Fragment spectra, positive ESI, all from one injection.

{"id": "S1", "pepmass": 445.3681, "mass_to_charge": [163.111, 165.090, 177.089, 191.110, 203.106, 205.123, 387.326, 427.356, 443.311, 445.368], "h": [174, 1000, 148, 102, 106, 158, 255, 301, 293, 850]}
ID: Assigned ions: 427.356 C29H47O2+, 387.326 C26H43O2+, 205.123 C13H17O2+. C29H49O3+; most likely C29H48O3 as [M+H]+. No structure assigned. Retention time: 10.3 min.

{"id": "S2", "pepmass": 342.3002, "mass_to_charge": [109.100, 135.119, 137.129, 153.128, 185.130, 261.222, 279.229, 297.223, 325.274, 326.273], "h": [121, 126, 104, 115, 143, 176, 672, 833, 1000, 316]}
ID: Main product ions: 325.274 C20H37O3+, 261.222 C18H29O+, 153.128 C10H17O+. The ion is C20H40NO3+. Much of the strong signal is not assigned to this ion. Retention time: 10.3 min.

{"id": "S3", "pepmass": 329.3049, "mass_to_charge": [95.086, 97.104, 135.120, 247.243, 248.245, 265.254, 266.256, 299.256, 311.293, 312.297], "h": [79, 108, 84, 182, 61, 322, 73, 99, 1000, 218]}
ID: The ion is C20H41O3+. This scan alone may not settle the call. Retention time: 10.5 min.

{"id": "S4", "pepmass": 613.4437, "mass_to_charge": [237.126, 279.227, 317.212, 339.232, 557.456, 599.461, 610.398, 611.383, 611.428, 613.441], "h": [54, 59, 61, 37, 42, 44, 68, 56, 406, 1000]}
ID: Main product ions: 317.212 C20H29O3+, 237.126 C15H18NaO+. Ion formula probably C36H62NaO6+. Retention time: 10.4 min.

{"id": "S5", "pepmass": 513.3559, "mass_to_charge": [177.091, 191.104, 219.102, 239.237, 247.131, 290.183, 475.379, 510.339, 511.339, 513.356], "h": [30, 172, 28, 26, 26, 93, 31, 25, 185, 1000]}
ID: Main product ions: 191.104 C10H16NaO2+, 177.091 C11H13O2+. Ion formula probably C30H50NaO5+. Retention time: 10.3 min.

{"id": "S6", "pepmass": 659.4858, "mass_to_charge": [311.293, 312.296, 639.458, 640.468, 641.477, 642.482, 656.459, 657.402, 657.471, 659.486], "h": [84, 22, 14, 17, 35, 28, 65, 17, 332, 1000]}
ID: Ion formula probably C40H67O7+. This scan alone may not settle the call. Retention time: 10.5 min.

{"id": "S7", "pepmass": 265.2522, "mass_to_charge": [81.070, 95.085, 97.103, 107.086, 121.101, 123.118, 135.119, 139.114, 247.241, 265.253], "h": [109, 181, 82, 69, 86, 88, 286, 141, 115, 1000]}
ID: Assigned ions: 123.118 C9H15+, 121.101 C9H13+, 95.085 C7H11+, 81.070 C6H9+. The ion is C18H33O+. Retention time: 10.4 min.

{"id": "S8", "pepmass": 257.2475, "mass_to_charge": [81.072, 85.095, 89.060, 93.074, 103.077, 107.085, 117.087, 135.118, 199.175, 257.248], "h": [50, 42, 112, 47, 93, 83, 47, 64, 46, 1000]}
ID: C16H33O2+; most likely C16H32O2 as [M+H]+. No structure assigned. Retention time: 10.4 min.

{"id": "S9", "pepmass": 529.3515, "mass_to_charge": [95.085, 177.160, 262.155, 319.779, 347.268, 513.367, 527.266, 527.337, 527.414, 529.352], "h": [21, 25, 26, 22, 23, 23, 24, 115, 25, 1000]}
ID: Ion formula probably C30H50NaO6+. This scan alone may not settle the call. Retention time: 10.2 min.

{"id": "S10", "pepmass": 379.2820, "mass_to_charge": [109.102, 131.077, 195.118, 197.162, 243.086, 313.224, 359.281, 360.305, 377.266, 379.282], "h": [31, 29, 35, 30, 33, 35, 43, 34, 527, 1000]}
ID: Ion formula probably C21H40NaO4+. Retention time: 10.4 min.

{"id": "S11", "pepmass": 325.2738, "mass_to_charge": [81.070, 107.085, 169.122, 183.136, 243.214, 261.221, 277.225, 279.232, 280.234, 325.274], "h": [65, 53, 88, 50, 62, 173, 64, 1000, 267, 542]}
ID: Fragment formulas: 279.232 C18H31O2+, 261.221 C18H29O+, 169.122 C10H17O2+. C20H37O3+; most likely C20H36O3 as [M+H]+. No structure assigned. Estimated probability 0.88. Retention time: 10.2 min.

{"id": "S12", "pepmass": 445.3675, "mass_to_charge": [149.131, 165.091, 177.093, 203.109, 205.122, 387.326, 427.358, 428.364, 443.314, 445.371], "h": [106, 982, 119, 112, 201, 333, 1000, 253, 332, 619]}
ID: Main product ions: 427.358 C29H47O2+, 387.326 C26H43O2+, 205.122 C13H17O2+, 165.091 C10H13O2+. C29H49O3+; most likely C29H48O3 as [M+H]+. No structure assigned. Likely class: Prenol lipids. Estimated probability 0.79. Retention time: 10.3 min.
Structure candidates for C29H48O3 [M+H]+, most likely first: Cc1c(C)c2c(c(C)c1O)CC(=O)C(C)(CCCC(C)CCCC(C)CCCC(C)C)O2 0.04; Cc1c(C)c2c(c(C)c1O)CCC(C)(CCCC(C)CCCC(C)CCCC(C)C=O)O2 (in silico) 0.03; Cc1c(C)c2c(c(C)c1O)CCC(C)(CCCC(C)CCCC(C)CCCC1(C)CO1)O2 (in silico) 0.03; none of these 0.90

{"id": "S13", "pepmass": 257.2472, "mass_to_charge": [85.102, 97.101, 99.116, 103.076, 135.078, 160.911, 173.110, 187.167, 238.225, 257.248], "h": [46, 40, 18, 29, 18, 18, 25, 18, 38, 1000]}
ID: Main product ions: 103.076 C5H11O2+, 97.101 C7H13+. The ion is C16H33O2+. Retention time: 10.3 min.

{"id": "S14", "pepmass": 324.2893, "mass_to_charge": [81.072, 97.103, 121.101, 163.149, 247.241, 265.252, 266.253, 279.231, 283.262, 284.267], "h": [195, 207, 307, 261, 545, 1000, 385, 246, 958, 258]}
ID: Main product ions: 283.262 C18H35O2+, 265.252 C18H33O+. Ion formula probably C20H38NO2+. Estimated probability 0.64. Retention time: 10.5 min.

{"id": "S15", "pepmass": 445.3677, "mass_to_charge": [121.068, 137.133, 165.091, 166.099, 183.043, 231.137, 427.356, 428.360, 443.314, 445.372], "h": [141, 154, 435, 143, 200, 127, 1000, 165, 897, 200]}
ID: Fragments: 427.356 C29H47O2+, 165.091 C10H13O2+. The ion is C29H49O3+. Retention time: 10.2 min.

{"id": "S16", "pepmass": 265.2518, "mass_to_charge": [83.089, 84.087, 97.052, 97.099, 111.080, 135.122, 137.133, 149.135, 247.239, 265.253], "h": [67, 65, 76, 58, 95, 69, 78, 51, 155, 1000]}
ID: Fragment formulas: 137.133 C10H17+, 111.080 C7H11O+. The ion is C18H33O+. Retention time: 10.5 min.

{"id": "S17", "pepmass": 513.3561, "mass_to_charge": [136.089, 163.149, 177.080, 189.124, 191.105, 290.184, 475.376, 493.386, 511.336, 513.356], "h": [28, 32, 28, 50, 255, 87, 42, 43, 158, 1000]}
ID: Assigned ions: 191.105 C10H16NaO2+, 189.124 C11H18NaO+. Ion formula probably C30H50NaO5+. Estimated probability 0.59. Retention time: 10.3 min.

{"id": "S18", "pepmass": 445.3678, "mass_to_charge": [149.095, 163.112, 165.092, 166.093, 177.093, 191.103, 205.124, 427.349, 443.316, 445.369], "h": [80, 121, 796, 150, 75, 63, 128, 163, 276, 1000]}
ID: Fragments: 165.092 C10H13O2+, 163.112 C11H15O+. C29H49O3+; most likely C29H48O3 as [M+H]+. No structure assigned. Estimated probability 0.77. Retention time: 10.3 min.

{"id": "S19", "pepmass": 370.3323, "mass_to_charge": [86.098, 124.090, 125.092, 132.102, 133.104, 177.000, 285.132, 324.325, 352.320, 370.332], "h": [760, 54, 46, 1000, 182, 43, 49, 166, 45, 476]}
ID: The ion is C22H44NO3+. This scan alone may not settle the call. Estimated probability 0.98. Retention time: 10.3 min.

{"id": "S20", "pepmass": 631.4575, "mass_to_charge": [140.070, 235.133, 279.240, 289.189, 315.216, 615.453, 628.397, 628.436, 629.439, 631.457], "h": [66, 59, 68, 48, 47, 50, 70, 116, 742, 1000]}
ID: Fragment formulas: 315.216 C17H31O5+, 235.133 C14H19O3+. Ion formula probably C38H63O7+. Retention time: 10.2 min.

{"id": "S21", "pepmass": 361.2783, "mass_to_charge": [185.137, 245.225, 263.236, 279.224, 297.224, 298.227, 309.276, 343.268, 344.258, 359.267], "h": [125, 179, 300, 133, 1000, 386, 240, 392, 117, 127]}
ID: Mass differences fit H2O to 343.268. Retention time: 10.3 min.

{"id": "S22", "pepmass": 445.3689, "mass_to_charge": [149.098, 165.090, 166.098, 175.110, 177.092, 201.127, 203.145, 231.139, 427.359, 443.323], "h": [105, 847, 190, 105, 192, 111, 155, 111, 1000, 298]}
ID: The ion is C29H49O3+. This scan alone may not settle the call. Estimated probability 0.91. Retention time: 10.4 min.

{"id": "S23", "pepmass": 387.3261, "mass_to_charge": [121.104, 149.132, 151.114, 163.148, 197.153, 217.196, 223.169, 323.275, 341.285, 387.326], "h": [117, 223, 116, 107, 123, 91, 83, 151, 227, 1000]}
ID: Assigned ions: 341.285 C24H37O+, 323.275 C24H35+, 217.196 C16H25+, 197.153 C12H21O2+, 163.148 C12H19+, 149.132 C11H17+. Ion formula probably C26H43O2+. Estimated probability 0.88. Retention time: 10.4 min.
Structure candidates, most likely first: CCOC(=O)CCC(C)C1CCC2C3CCC4CC(O)CCC4(C)C3CCC12C as [M+H-H2O]+ 0.15; CCOC(=O)CCC(C)C1CCC2C3CC=C4CCCCC4(C)C3CCC12C as [M+H]+ 0.13; none of these 0.72

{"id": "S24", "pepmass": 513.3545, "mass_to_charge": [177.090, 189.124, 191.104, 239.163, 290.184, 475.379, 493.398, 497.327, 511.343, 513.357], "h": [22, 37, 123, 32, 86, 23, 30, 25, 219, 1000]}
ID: Fragment formulas: 191.104 C10H16NaO2+, 177.090 C9H14NaO2+. Ion formula probably C30H50NaO5+. Retention time: 10.3 min.

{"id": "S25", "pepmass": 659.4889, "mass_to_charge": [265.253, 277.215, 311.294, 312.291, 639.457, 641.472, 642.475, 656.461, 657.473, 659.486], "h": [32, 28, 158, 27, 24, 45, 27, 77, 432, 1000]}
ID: Main product ions: 311.294 C20H39O2+, 277.215 C18H29O2+, 265.253 C18H33O+. Ion formula probably C40H67O7+. Retention time: 10.5 min.

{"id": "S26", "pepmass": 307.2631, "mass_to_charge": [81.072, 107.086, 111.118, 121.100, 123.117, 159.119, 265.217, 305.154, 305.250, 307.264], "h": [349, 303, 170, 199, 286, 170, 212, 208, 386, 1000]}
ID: Peaks explained: 265.217 C17H29O2+, 123.117 C9H15+, 107.086 C8H11+. The ion is C20H35O2+. Retention time: 10.2 min.

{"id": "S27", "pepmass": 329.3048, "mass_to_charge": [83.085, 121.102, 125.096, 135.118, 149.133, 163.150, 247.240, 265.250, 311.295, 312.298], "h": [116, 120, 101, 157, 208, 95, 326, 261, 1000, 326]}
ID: The ion is C20H41O3+. This scan alone may not settle the call. Estimated probability 0.95. Retention time: 10.3 min.
Structure candidates for C20H40O3 [M+H]+, most likely first: Glycol stearate, CCCCCCCCCCCCCCCCCC(=O)OCCO 0.22; ethyl 12-hydroxyoctadecanoate, CCCCCCC(O)CCCCCCCCCCC(=O)OCC 0.05; 3-hydroxyeicosanoate, CCCCCCCCCCCCCCCCCC(O)CC(=O)O 0.05; 12-hydroxyicosanoic acid, CCCCCCCCC(O)CCCCCCCCCCC(=O)O 0.04; none of these 0.64

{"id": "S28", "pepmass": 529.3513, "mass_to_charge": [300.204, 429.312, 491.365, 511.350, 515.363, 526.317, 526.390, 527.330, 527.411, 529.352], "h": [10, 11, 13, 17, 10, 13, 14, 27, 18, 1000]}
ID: Ion formula probably C30H50NaO6+. This scan alone may not settle the call. Retention time: 10.2 min.

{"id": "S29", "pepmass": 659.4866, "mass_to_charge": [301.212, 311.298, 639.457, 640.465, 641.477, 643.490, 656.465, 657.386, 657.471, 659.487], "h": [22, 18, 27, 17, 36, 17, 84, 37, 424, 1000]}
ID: Ion formula probably C40H67O7+. This scan alone may not settle the call. Retention time: 10.3 min.

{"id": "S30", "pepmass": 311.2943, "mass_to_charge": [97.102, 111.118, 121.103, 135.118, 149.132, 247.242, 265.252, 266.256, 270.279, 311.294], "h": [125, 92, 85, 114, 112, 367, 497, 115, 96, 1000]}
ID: The ion is C20H39O2+. This scan alone may not settle the call. Estimated probability 0.94. Retention time: 10.3 min.

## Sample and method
Source: Mus musculus
Acquired on: maXis
Preparation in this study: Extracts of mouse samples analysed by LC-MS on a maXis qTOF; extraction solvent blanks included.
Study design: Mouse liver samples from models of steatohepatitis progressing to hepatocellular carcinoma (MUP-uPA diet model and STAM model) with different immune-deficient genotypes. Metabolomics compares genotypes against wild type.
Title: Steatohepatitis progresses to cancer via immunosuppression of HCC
